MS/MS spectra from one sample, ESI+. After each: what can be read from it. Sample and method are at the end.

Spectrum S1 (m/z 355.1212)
Large: 201.055 [C12H9O3+ (loss of C8H10O3)],219.066 [C12H11O4+ (loss of C8H8O2)]. Medium: 177.054 [C10H9O3+ (loss of C10H10O3)],319.101,202.059,293.114 [C19H17O3+ (loss of CH2O3)],291.101 [C19H15O3+ (loss of CH2O2 + H2O)]. Small: 220.070,277.089 [C18H13O3+ (loss of C2H6O3)],275.107 [C19H15O2+ (loss of CH4O4)].
Annotation: Ion C20H19O6+, likely [M+H]+ of C20H18O6; structure open. Observed at 2.1 min.

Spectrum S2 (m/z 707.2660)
Large: 354.137,318.116 [C13H20NO8+]. Medium: 336.126,319.114,355.141,337.119. Small: 291.106.
Annotation: Tentative composition C40H39N2O10+. Observed at 2.3 min.

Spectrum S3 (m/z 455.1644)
Large: 455.164 [precursor]. Medium: 263.086 [C21H11+ (loss of C6H12N2O5)],264.092. Small: 437.152 [C27H21N2O4+ (loss of H2O)],438.150,369.125 [C23H17N2O3+ (loss of C4H6O2)],413.151 [C25H21N2O4+ (loss of C2H2O)],265.094,412.143,235.088 [C15H11N2O+].
Annotation: Tentative composition C27H23N2O5+. Observed at 2.3 min.

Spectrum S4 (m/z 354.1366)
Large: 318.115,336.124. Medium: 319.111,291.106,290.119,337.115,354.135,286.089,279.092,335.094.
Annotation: Precursor loses H2O to 336.124, 2 H2O to 318.115, CH2O2 + H2O to 290.119. Observed at 2.3 min.

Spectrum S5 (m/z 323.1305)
Large: 273.095,265.089 [C17H13O3+ (loss of C3H6O)],323.130 [precursor],266.095,305.120 [C20H17O3+ (loss of H2O)],251.073 [C16H11O3+ (loss of C4H8O)],250.065,291.104 [C19H15O3+ (loss of CH4O)],290.098,263.107 [C18H15O2+ (loss of C2H4O2)].
Annotation: The ion is C20H19O4+. Observed at 2.4 min.

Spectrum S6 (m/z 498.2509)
Large: 498.254 [precursor],316.098,480.240 [C28H34NO6+ (loss of H2O)],462.228 [C28H32NO5+ (loss of 2 H2O)],317.105 [C17H17O6+ (loss of C11H19NO)],444.217 [C28H30NO4+ (loss of 3 H2O)]. Medium: 117.067,131.084 [C10H11+],105.070 [C8H9+],195.113.
Annotation: Tentative composition C28H36NO7+. Observed at 2.4 min.

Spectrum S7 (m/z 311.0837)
Large: 156.076 [C6H10N3O2+ (loss of C6H5NO2S)],108.043,311.083 [precursor],245.106 [C12H13N4O2+ (loss of H2O2S)]. Medium: 92.047,154.061 [C6H8N3O2+ (loss of C6H7NO2S)],173.060,156.010,218.023 [C6H8N3O4S+ (loss of C6H7N)],230.082.
Annotation: Likely Sulfadimethoxine, COc1cc(NS(=O)(=O)c2ccc(N)cc2)nc(OC)n1 (C12H14N4O4S, [M+H]+). Likely class: Benzene and substituted derivatives. Observed at 2.4 min.
Chance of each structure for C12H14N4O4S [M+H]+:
  Sulfadimethoxine, COc1cc(NS(=O)(=O)c2ccc(N)cc2)nc(OC)n1: 76%
  sulphamoprine, COc1cc(OC)nc(NS(=O)(=O)c2ccc(N)cc2)n1: 9%
  Sulfadoxine, COc1ncnc(NS(=O)(=O)c2ccc(N)cc2)c1OC: 5%
  something else: 10%

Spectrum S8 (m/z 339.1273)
Large: 319.100,293.119 [C19H17O3+ (loss of CH2O2)],296.107,291.099 [C19H15O3+ (loss of CH4O2)],295.100. Medium: 278.095,253.088 [C16H13O3+ (loss of C4H6O2)],320.103,276.084,297.112.
Annotation: Ion C20H19O5+, likely [M+H]+ of C20H18O5; structure open. Observed at 2.5 min.

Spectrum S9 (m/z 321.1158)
Large: 303.104 [C20H15O3+ (loss of H2O)],321.115 [precursor],288.079. Medium: 304.107,273.089 [C19H13O2+ (loss of CH4O2)],291.101 [C19H15O3+ (loss of CH2O)],257.095 [C19H13O+ (loss of CH2O2 + H2O)],245.097 [C18H13O+ (loss of C2H4O3)],285.092 [C20H13O2+ (loss of 2 H2O)],260.085.
Annotation: Tentative composition C20H17O4+. Observed at 2.5 min.

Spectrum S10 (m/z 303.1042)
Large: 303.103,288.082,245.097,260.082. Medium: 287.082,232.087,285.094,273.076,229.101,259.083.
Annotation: Tentative composition C20H15O3+. Observed at 2.5 min.

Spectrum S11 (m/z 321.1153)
Large: 303.103 [C20H15O3+ (loss of H2O)],288.080,321.114 [precursor],291.102 [C19H15O3+ (loss of CH2O)]. Medium: 273.089 [C19H13O2+ (loss of CH4O2)],304.096,257.095 [C19H13O+ (loss of CH2O2 + H2O)],260.086,245.099 [C18H13O+ (loss of C2H4O3)],277.089 [C18H13O3+ (loss of C2H4O)].
Annotation: Tentative composition C20H17O4+. Observed at 2.6 min.

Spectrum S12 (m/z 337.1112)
Large: 295.100 [C18H15O4+ (loss of C2H2O)],319.100 [C20H15O4+ (loss of H2O)],280.076,291.103 [C19H15O3+ (loss of CH2O2)]. Medium: 337.110 [precursor],276.080,304.075,320.103,296.102,273.093 [C19H13O2+ (loss of CH2O2 + H2O)].
Annotation: Likely COc1cccc2c1C(=O)c1ccc3c(c1C2=O)C(=O)CC(C)(O)C3 (C20H16O5, [M+H]+). Likely class: Angucyclines. Observed at 2.6 min.
Chance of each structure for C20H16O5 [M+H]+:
  COc1cccc2c1C(=O)c1ccc3c(c1C2=O)C(=O)CC(C)(O)C3: 81%
  something else: 19%

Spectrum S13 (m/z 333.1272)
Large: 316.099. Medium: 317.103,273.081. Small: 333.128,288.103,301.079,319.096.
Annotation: Reads as metal adduct ion. Observed at 2.7 min.

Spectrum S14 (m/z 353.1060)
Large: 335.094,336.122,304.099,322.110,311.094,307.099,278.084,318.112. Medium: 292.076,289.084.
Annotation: The ion is C20H17O6+. This scan alone may not settle the call. Some main peaks are unassigned, so the spectrum may be mixed. Observed at 2.8 min.

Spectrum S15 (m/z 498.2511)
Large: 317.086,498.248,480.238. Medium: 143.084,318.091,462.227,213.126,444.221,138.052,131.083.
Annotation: Precursor loses H2O to 480.238, 2 H2O to 462.227, 3 H2O to 444.221. Formula candidates: C26H37NNaO7+, score 0.16. Observed at 2.8 min.

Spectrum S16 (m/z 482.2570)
Large: 482.255 [precursor],318.080,255.133,464.247 [C28H34NO5+ (loss of H2O)],145.094,131.084 [C10H11+],105.068,143.084 [C11H11+],195.112,261.132 [C12H21O6+].
Annotation: Tentative composition C28H36NO6+. This scan alone may not settle the call. Observed at 2.9 min.

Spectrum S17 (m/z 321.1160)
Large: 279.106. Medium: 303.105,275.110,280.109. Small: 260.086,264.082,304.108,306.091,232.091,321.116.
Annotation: Tentative composition C20H17O4+. Some main peaks are unassigned, so the spectrum may be mixed. Observed at 2.9 min.

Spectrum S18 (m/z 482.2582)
Large: 482.254 [precursor],316.101,143.084 [C11H11+],464.245 [C28H34NO5+ (loss of H2O)],131.083,105.068,207.116 [C16H15+],221.129,145.093,119.082.
Annotation: Tentative composition C28H36NO6+. This scan alone may not settle the call. Observed at 2.9 min.

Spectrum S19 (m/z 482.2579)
Large: 482.256 [precursor],464.245 [C28H34NO5+ (loss of H2O)],143.085 [C11H11+]. Medium: 105.069 [C8H9+],131.084 [C10H11+],446.234 [C28H32NO4+ (loss of 2 H2O)],381.204 [C24H29O4+ (loss of C4H7NO2)],261.134 [C12H21O6+],422.233 [C26H32NO4+ (loss of C2H4O2)],465.246.
Annotation: Tentative composition C28H36NO6+. Observed at 3.0 min.

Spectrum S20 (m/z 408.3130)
Large: 337.256 [C24H33O+ (loss of H9NO3)],354.281 [C24H36NO+ (loss of 3 H2O)],319.244 [C24H31+ (loss of H11NO4)]. Medium: 355.281 [C21H39O4+ (loss of C3H3N)],338.258,209.133 [C16H17+ (loss of C8H25NO4)],213.163 [C16H21+ (loss of C8H21NO4)],227.154,199.148 [C15H19+],320.248.
Annotation: Tentatively CC(CCC(N)=O)C1CCC2C3C(O)CC4CC(O)CCC4(C)C3CC(O)C12C or a related isomer (C24H41NO4, [M+H]+). Observed at 3.0 min.
Chance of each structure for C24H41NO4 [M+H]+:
  CC(CCC(N)=O)C1CCC2C3C(O)CC4CC(O)CCC4(C)C3CC(O)C12C: 41%
  CC(CCC(=O)O)C1CCC2C3C(O)CC4CC(N)CCC4(C)C3CC(O)C12C: 7%
  something else: 52%

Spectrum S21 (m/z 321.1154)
Large: 303.105,275.109 [C19H15O2+ (loss of CH2O2)],271.078 [C19H11O2+ (loss of CH6O2)],260.086,288.080. Medium: 272.083,304.107,276.111,289.085,232.090.
Annotation: Ion C20H17O4+, likely [M+H]+ of C20H16O4; structure open. Observed at 3.2 min.

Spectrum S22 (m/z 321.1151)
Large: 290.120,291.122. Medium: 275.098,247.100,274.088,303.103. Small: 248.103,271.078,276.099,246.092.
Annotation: Reads as metal adduct ion. Observed at 3.3 min.

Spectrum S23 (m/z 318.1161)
Large: 290.121 [C19H16NO2+ (loss of CO)]. Medium: 291.122,318.114 [precursor],275.096. Small: 247.101,274.088 [C18H12NO2+ (loss of C2H4O)],246.091,258.093.
Annotation: The ion is C20H16NO3+. This scan alone may not settle the call. Observed at 3.3 min.

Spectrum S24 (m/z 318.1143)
Large: 318.115 [precursor],290.120 [C19H16NO2+ (loss of CO)],286.088 [C19H12NO2+ (loss of CH4O)]. Medium: 291.121,275.094,303.078,274.087 [C18H12NO2+ (loss of C2H4O)],247.097,287.093,302.082 [C19H12NO3+ (loss of CH4)].
Annotation: Ion C20H16NO3+, likely [M+H]+ of C20H15NO3; structure open. Observed at 3.4 min.

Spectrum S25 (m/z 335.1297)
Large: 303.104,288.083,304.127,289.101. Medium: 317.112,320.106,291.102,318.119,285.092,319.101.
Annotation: The ion is C21H19O4+. This scan alone may not settle the call. Some main peaks are unassigned, so the spectrum may be mixed. Observed at 3.6 min.

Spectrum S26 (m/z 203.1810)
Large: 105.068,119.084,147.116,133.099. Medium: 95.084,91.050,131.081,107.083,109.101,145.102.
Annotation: The ion is C15H23+. This scan alone may not settle the call. Some main peaks are unassigned, so the spectrum may be mixed. Observed at 3.6 min.

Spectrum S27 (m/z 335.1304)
Large: 303.104 [C20H15O3+ (loss of CH4O)],271.078 [C19H11O2+ (loss of C2H8O2)],275.109 [C19H15O2+ (loss of C2H4O2)],260.086. Medium: 304.107,288.080,272.083,289.084 [C19H13O3+ (loss of C2H6O)],276.107,319.092.
Annotation: Ion C21H19O4+, likely [M+H]+ of C21H18O4; structure open. Observed at 3.6 min.

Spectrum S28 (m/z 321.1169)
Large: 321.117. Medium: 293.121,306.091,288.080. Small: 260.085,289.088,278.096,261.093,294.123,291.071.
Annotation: Precursor loses CO to 293.121, CH4O to 289.088, C2H4O2 to 261.093. Formula candidates: C17H21O4S+, score 0.50; C11H22NaO9+, score 0.46. If C17H21O4S+: main product ions: 293.121 C16H21O3S+, 291.071 C15H15O4S+, 289.088 C16H17O3S+, 261.093 C15H17O2S+. Observed at 3.7 min.

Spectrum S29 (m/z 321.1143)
Large: 303.102 [C20H15O3+ (loss of H2O)],321.111 [precursor],279.098 [C18H15O3+ (loss of C2H2O)],291.104 [C19H15O3+ (loss of CH2O)],304.100,288.077. Medium: 306.089,260.086,275.105 [C19H15O2+ (loss of CH2O2)],261.093 [C18H13O2+ (loss of C2H4O2)].
Annotation: Tentative composition C20H17O4+. This scan alone may not settle the call. Observed at 3.8 min.

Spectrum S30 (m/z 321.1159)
Large: 279.104 [C18H15O3+ (loss of C2H2O)]. Medium: 303.103 [C20H15O3+ (loss of H2O)],275.108 [C19H15O2+ (loss of CH2O2)],280.106. Small: 260.085,304.106,321.115 [precursor],306.090,264.080,232.090.
Annotation: Tentative composition C20H17O4+. Observed at 3.9 min.

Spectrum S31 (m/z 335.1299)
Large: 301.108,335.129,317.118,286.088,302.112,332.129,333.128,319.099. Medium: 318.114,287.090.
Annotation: Reads as metal adduct ion. Observed at 3.9 min.

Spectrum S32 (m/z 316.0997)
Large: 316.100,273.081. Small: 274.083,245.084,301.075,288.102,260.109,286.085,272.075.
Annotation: Formula candidates: C17H15FNO4+, score 0.48. Observed at 4.1 min.

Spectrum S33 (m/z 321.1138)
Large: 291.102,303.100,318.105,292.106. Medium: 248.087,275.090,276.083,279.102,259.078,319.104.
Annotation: Tentative composition C20H17O4+. Observed at 4.1 min.

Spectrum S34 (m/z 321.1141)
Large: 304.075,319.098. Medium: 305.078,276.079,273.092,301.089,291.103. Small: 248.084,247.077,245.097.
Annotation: Ion C20H17O4+, likely [M+H]+ of C20H16O4; structure open. Observed at 4.2 min.

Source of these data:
Organism: Streptomyces sp. QL37
Mass spectrometer: microTOF LC
Preparation in this study: Culture extracts diluted 1:10 and analysed by microTOF LC-MS; media controls diluted 1:10 or 1:100.
Study design: Extracts of Streptomyces sp. QL37 wild type, lug gene mutants and strains with lug genes expressed from an ermE promoter were grown on MM and R5 media and analysed alongside media controls and a lugdunomycin standard. The design tests the role of lug genes in lugdunomycin production.
Run details: medium: R5 medium; genotype: overexpression of lugOII under ermE promoter
Project: Streptomyces species QL37 standards
MassIVE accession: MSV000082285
